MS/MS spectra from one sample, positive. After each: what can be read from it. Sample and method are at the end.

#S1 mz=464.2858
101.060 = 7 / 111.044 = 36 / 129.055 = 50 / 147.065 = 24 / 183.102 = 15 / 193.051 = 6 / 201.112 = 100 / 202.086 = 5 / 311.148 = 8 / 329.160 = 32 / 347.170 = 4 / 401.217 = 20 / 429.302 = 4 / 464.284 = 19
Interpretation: Ion C22H42NO9+, likely [M+NH4]+ of C22H38O9; structure open. (p = 0.82). RT = 3.7 min.
Annotated peaks: m/z 101.060 C5H9O2+; m/z 111.044 C6H7O2+; m/z 129.055 C6H9O3+; m/z 147.065 C6H11O4+; m/z 183.102 C10H15O3+; m/z 201.112 C10H17O4+; m/z 202.086 C12H12NO2+; m/z 347.170 C16H27O8+ loss of C6H15NO; m/z 401.217 C20H33O8+ loss of C2H9NO; m/z 464.284 C22H42NO9+ precursor

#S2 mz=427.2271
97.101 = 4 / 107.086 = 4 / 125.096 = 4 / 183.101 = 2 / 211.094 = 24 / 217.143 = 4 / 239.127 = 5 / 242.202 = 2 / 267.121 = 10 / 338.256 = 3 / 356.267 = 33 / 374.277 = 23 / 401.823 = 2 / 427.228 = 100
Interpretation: Fragments with one fitting formula: 125.096 C8H13O+, 107.086 C8H11+, 97.101 C7H13+. Formula: undetermined. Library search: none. RT = 3.7 min

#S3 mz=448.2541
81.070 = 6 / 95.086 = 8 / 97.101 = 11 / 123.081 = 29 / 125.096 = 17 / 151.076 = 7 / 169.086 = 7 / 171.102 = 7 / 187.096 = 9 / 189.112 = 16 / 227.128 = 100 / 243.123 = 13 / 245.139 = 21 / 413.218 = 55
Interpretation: Best ion formula, uncertain: C21H38NO9+. RT = 3.7 min.
Annotated peaks: m/z 81.070 C6H9+; m/z 95.086 C7H11+; m/z 97.101 C7H13+; m/z 123.081 C8H11O+; m/z 125.096 C8H13O+; m/z 151.076 C9H11O2+; m/z 169.086 C9H13O3+; m/z 171.102 C9H15O3+; m/z 187.096 C9H15O4+; m/z 189.112 C9H17O4+; m/z 227.128 C12H19O4+; m/z 243.123 C12H19O5+; m/z 245.139 C12H21O5+; m/z 413.218 C21H33O8+ loss of H2O + NH3

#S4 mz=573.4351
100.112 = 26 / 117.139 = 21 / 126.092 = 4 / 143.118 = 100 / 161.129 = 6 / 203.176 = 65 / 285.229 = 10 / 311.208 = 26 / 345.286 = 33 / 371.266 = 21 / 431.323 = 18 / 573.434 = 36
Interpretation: Fragments with one fitting formula: 161.129 C7H17N2O2+, 143.118 C7H15N2O+, 117.139 C6H17N2+, 100.112 C6H14N+. Formula: undetermined. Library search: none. RT = 3.8 min

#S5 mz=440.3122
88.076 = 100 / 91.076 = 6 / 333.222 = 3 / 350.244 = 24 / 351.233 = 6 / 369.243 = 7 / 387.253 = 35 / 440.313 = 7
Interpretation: Fragments with one fitting formula: 91.076 C4H11O2+, 88.076 C4H10NO+. Formula candidates: C23H42N3O5+, score 0.40. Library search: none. RT = 3.8 min

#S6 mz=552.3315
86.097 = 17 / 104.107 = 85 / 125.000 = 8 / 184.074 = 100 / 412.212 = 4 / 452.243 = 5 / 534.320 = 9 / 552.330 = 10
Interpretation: A weak lead: LPC 18:2;O2, C26H50NO9P, [M+H]+. (p = 0.91). RT = 3.8 min.
Annotated peaks: m/z 86.097 C5H12N+; m/z 104.107 C5H14NO+; m/z 125.000 C2H6O4P+; m/z 184.074 C5H15NO4P+; m/z 452.243 C20H39NO8P+ loss of C6H12O; m/z 534.320 C26H49NO8P+ loss of H2O; m/z 552.330 C26H51NO9P+ precursor

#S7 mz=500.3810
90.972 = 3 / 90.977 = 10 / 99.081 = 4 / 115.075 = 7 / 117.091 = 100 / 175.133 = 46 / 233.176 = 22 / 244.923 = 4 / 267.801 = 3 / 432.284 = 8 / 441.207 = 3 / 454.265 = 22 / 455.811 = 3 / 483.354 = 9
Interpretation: Likely PPG (8), CC(O)COC(C)COC(C)COC(C)COC(C)COC(C)COC(C)COC(C)CO (C24H50O9, [M+NH4]+). Class: Organooxygen compounds. (p = 0.74). RT = 3.8 min.
Annotated peaks: m/z 115.075 C6H11O2+; m/z 117.091 C6H13O2+; m/z 175.133 C9H19O3+; m/z 233.176 C12H25O4+; m/z 483.354 C24H51O9+ loss of NH3
Possible structures for C24H50O9 [M+NH4]+ (probability): 0.74 PPG (8), CC(O)COC(C)COC(C)COC(C)COC(C)COC(C)COC(C)COC(C)CO; 0.05 OCCCOCCCOCCCOCCCOCCCOCCCOCCCOCCCO; 0.04 CC(O)COC(C)COC(C)COC(C)COCC(C)OCC(C)OCC(C)OCC(C)O; 0.17 other

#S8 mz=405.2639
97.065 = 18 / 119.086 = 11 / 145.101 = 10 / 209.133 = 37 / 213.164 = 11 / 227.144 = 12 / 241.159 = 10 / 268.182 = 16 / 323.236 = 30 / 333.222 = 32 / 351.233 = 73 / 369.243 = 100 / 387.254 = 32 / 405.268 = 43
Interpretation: Tentatively 7alpha,12alpha-dihydroxy-3-oxochol-4-en-24-oate, CC(CCC(=O)O)C1CCC2C3C(O)CC4=CC(=O)CCC4(C)C3CC(O)C12C or a related isomer (C24H36O5, [M+H]+). Class: Steroids and steroid derivatives. (p = 0.51). RT = 3.8 min.
Annotated peaks: m/z 97.065 C6H9O+; m/z 119.086 C9H11+; m/z 145.101 C11H13+; m/z 209.133 C16H17+ loss of C8H20O5; m/z 213.164 C16H21+ loss of C8H16O5; m/z 227.144 C16H19O+ loss of C8H18O4; m/z 241.159 C17H21O+ loss of C7H16O4; m/z 268.182 C19H24O+•; m/z 323.236 C23H31O+ loss of CH6O4; m/z 333.222 C24H29O+ loss of H8O4; m/z 351.233 C24H31O2+ loss of 3 H2O; m/z 369.243 C24H33O3+ loss of 2 H2O; m/z 387.254 C24H35O4+ loss of H2O; m/z 405.268 C24H37O5+ precursor
Possible structures for C24H36O5 [M+H]+ (probability): 0.36 7alpha,12alpha-dihydroxy-3-oxochol-4-en-24-oate, CC(CCC(=O)O)C1CCC2C3C(O)CC4=CC(=O)CCC4(C)C3CC(O)C12C; 0.12 3alpha,12alpha-Dihydroxy-6-oxo-5beta-chol-7-en-24-oic Acid, CC(CCC(=O)O)C1CCC2C3=CC(=O)C4CC(O)CCC4(C)C3CC(O)C21C; 0.52 other

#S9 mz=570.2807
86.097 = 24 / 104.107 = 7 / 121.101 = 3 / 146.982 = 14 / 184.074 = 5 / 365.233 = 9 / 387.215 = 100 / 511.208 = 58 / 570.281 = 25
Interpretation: Precursor loses C3H9N to 511.208. Formula candidates: C26H46NNaO9P+, score 0.52. The first would be C26H46NO9P as [M+Na]+. If C26H46NNaO9P+: fragment formulas: 511.208 C23H37NaO9P+, 365.233 C21H33O5+, 146.982 C2H5NaO4P+, 104.107 C5H14NO+, 86.097 C5H12N+. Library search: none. RT = 3.8 min

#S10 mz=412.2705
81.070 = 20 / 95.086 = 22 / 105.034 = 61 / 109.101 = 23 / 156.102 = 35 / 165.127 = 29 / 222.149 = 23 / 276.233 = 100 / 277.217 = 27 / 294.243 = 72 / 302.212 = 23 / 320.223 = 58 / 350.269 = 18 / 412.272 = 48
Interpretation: Best ion formula, uncertain: C22H38NO6+. (p = 0.80). RT = 3.8 min.
Annotated peaks: m/z 81.070 C6H9+; m/z 95.086 C7H11+; m/z 105.034 C7H5O+; m/z 109.101 C8H13+; m/z 156.102 C8H14NO2+; m/z 165.127 C11H17O+; m/z 222.149 C13H20NO2+ loss of C9H18O4; m/z 276.233 C18H30NO+ loss of C4H8O5; m/z 277.217 C18H29O2+ loss of C4H9NO4; m/z 294.243 C18H32NO2+ loss of C4H6O4; m/z 302.212 C19H28NO2+ loss of C3H10O4; m/z 320.223 C19H30NO3+ loss of C3H8O3; m/z 350.269 C21H36NO3+ loss of CH2O3; m/z 412.272 C22H38NO6+ precursor

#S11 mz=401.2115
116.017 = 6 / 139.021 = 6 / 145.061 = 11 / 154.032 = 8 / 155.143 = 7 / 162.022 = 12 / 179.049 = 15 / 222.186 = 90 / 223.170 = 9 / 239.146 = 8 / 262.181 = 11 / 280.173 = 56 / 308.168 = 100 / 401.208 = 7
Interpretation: Ion C19H33N2O5S+, likely [M+H]+ of C19H32N2O5S; structure open. Class: Carboxylic acids and derivatives. (p = 0.81). RT = 3.8 min.
Annotated peaks: m/z 116.017 C4H6NOS+; m/z 139.021 C7H7OS+; m/z 145.061 C5H9N2O3+; m/z 154.032 C7H8NOS+; m/z 155.143 C10H19O+; m/z 162.022 C5H8NO3S+; m/z 222.186 C14H24NO+ loss of C5H9NO4S; m/z 223.170 C14H23O2+ loss of C5H10N2O3S; m/z 239.146 C14H23OS+ loss of C5H10N2O4; m/z 262.181 C16H24NO2+ loss of C3H9NO3S; m/z 280.173 C16H26NOS+ loss of C3H7NO4; m/z 308.168 C17H26NO2S+ loss of C2H7NO3; m/z 401.208 C19H33N2O5S+ precursor

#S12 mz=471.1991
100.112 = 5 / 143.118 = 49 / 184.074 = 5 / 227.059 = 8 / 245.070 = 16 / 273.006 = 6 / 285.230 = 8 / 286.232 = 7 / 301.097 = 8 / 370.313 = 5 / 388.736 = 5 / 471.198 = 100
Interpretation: Best ion formula, uncertain: C21H36KO9+. Another ion of the same compound would help confirm this. RT = 3.9 min

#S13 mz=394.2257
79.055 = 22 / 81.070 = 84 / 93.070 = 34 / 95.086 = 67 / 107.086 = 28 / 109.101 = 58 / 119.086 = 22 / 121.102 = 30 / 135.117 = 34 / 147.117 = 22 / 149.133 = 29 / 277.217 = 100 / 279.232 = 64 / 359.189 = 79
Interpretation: Ion C18H36NO6S+, likely [M+NH4]+ of C18H32O6S; structure open. (p = 0.89). RT = 4.0 min.
Annotated peaks: m/z 79.055 C6H7+; m/z 81.070 C6H9+; m/z 93.070 C7H9+; m/z 95.086 C7H11+; m/z 107.086 C8H11+; m/z 109.101 C8H13+; m/z 119.086 C9H11+; m/z 121.102 C9H13+; m/z 135.117 C10H15+; m/z 147.117 C11H15+; m/z 149.133 C11H17+; m/z 359.189 C18H31O5S+ loss of H2O + NH3

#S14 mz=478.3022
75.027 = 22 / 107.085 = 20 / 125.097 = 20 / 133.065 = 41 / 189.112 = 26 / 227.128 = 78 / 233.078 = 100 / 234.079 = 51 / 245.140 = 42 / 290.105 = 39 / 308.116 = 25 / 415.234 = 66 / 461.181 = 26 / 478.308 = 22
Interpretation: Fragments with one fitting formula: 125.097 C8H13O+, 107.085 C8H11+. Formula: undetermined. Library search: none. RT = 4.0 min

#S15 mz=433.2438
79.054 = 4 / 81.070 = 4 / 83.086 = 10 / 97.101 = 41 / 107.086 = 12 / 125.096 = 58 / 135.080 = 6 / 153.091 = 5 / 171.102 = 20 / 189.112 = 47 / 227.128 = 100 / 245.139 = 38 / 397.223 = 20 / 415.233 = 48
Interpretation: Likely magnesium adduct ion: MgC18H39N3O5S+. (p = 0.54). RT = 4.0 min

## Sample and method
Source: Mus musculus
MS platform: Q Exactive
Material: feces
Dataset: IHCair BSH mouse fecal QE
Keywords: mouse, fecal, hypoxia, bile salt hydrolase, bile
Accession: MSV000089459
